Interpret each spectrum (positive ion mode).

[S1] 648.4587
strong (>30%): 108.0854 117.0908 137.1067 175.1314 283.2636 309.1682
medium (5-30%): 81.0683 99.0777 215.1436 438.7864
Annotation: Low-mass fragments fit 137.1067 C8H13N2+, 117.0908 C6H13O2+. tR 558 s.

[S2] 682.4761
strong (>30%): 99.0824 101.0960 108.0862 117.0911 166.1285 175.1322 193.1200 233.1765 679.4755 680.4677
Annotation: Low-mass fragments fit 117.0911 C6H13O2+, 101.0960 C6H13O+. tR 567 s.

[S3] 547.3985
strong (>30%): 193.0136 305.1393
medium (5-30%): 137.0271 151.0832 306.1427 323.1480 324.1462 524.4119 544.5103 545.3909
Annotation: Ion C33H55O6+, likely [M+H]+ of C33H54O6; structure open. tR 578 s.

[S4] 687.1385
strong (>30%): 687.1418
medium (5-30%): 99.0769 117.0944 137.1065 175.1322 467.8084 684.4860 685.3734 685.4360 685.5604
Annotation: Low-mass fragments fit 137.1065 C8H13N2+. tR 584 s.

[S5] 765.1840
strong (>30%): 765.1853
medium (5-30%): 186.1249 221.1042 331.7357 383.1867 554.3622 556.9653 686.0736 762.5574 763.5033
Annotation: Best ion formula, uncertain: C32H38NaO20+. tR 585 s.

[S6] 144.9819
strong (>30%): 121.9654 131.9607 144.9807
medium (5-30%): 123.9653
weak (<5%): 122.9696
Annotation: Likely inorganic or metal-containing ion. tR 598 s.

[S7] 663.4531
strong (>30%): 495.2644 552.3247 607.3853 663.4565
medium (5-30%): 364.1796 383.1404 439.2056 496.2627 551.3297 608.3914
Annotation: Tentatively Tris(2,4-di-tert-butylphenyl)phosphate, CC(C)(C)c1ccc(OP(=O)(Oc2ccc(C(C)(C)C)cc2C(C)(C)C)Oc2ccc(C(C)(C)C)cc2C(C)(C)C)c(C(C)(C)C)c1 or a related isomer (C42H63O4P, [M+H]+). tR 602 s.

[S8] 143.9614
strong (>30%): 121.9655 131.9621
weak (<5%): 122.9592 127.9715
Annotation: Likely iron adduct ion: FeC2H4N2O2+. This scan alone may not settle the call. tR 611 s.

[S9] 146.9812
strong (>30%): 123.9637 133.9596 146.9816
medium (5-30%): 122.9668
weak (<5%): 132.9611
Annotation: Likely inorganic or metal-containing ion. tR 615 s.

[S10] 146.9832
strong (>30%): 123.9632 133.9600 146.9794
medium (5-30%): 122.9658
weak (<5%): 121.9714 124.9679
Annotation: Likely inorganic or metal-containing ion. tR 616 s.

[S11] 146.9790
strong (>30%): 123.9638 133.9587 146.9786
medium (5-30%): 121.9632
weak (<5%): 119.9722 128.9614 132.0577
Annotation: Likely inorganic or metal-containing ion. tR 619 s.

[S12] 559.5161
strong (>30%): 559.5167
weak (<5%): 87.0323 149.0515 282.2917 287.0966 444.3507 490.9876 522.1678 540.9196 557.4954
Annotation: Best ion formula, uncertain: C34H68N2NaO2+. This ion alone may not settle the call. tR 620 s.

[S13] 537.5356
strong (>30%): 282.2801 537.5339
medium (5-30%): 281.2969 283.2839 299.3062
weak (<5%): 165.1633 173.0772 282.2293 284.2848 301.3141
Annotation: The ion is C34H69N2O2+. This scan alone may not settle the call. tR 623 s.

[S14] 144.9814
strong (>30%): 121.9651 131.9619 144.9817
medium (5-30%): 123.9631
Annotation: Likely inorganic or metal-containing ion. tR 624 s.

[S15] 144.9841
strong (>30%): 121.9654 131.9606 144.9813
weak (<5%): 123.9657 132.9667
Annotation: Likely inorganic or metal-containing ion. This scan alone may not settle the call. tR 630 s.
